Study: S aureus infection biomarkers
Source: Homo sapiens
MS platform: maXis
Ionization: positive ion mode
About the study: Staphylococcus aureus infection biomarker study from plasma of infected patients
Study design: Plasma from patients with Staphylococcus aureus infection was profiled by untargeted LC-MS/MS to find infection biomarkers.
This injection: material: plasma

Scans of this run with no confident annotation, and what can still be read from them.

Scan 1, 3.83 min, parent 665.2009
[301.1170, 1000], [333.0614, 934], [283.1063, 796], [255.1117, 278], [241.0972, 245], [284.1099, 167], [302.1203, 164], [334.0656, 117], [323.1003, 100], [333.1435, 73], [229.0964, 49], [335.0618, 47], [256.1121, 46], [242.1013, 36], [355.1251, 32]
Tentative formulas, best first: C26H37N2O18+, score 0.41.

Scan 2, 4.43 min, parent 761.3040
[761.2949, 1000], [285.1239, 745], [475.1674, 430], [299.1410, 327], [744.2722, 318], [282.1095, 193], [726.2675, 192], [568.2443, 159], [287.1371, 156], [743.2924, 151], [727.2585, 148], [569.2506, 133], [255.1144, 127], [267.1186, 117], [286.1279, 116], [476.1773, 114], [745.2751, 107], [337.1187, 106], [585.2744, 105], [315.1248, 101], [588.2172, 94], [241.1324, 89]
Mass differences fit H2O to 743.2924, H2O + NH3 to 726.2675, C6H8O6 to 585.2744.

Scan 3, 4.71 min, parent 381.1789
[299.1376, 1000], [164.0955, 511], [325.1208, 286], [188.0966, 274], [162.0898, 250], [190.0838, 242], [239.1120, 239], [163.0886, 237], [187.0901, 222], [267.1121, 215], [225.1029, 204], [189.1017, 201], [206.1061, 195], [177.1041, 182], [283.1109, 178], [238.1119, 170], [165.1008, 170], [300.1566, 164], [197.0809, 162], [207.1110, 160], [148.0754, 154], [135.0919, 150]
Best ion formula, uncertain: C22H25N2O4+.

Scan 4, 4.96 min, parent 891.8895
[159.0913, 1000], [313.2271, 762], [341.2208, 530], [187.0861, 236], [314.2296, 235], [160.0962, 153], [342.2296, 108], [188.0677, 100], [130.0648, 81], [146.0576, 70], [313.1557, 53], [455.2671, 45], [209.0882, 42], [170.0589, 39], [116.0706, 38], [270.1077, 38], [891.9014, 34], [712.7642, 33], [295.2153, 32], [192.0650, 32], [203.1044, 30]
By mass alone: 159.0913 C10H11N2+, 130.0648 C9H8N+. Commonly read as 159.0913 (tryptophan immonium), though other structures fit.

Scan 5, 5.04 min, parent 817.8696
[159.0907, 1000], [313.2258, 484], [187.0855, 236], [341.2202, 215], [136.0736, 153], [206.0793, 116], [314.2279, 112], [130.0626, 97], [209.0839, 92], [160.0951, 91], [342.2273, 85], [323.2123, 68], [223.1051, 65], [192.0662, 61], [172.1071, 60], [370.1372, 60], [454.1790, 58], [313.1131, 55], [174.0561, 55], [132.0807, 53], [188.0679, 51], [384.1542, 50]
By mass alone: 159.0907 C10H11N2+, 132.0807 C9H10N+. Commonly read as 159.0907 (tryptophan immonium), though other structures fit.

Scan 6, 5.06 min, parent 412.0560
[412.0566, 1000] (C17H13F3N3O4S+ (precursor)), [392.0500, 617] (C17H12F2N3O4S+ loss of HF), [333.0831, 304] (C17H12F3N2O2+ (piece *c1ccc(-n2nc(C(F)(F)F)cc2-c2ccc(C(=O)O)cc2)cc1)), [313.0778, 131], [331.0687, 112], [393.0526, 108], [332.0740, 83] (C17H11F3N2O2+•), [312.0711, 81] (C17H9F3N3+ loss of H4O4S), [287.0775, 62] (C16H10F3N2+ loss of CH3NO4S), [334.0882, 48], [394.0503, 47], [267.0720, 42], [362.0515, 37], [318.0602, 36], [311.0637, 32], [249.0818, 32], [344.0568, 28] (C15H13F3NO3S+ loss of C2N2O), [410.0611, 28], [269.0891, 26], [364.0633, 25], [314.0795, 24], [328.0573, 23]
[M+H]+ of C17H12F3N3O4S, probably Carboxylic acid celecoxib, NS(=O)(=O)c1ccc(-n2nc(C(F)(F)F)cc2-c2ccc(C(=O)O)cc2)cc1. Class: Azoles.
Chance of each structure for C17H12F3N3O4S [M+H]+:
  Carboxylic acid celecoxib, NS(=O)(=O)c1ccc(-n2nc(C(F)(F)F)cc2-c2ccc(C(=O)O)cc2)cc1 (0.82)
  something else (0.18)

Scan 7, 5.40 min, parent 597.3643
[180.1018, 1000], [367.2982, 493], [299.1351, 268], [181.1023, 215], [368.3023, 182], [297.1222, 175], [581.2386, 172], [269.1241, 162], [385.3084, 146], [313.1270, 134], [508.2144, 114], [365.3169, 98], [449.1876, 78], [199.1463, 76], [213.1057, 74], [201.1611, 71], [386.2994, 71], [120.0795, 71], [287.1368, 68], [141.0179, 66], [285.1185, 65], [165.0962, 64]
Best ion formula, uncertain: C32H53O10+. This scan alone may not settle the call. Some main peaks are unassigned, so the spectrum may be mixed.

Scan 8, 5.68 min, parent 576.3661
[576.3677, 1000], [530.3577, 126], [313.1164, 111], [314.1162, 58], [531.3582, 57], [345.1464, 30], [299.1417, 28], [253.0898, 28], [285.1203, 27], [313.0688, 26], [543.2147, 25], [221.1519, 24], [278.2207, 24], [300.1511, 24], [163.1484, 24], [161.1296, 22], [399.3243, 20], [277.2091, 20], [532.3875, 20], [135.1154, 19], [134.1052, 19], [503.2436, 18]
Mass differences fit CH2O2 to 530.3577. By mass alone: 135.1154 C10H15+.
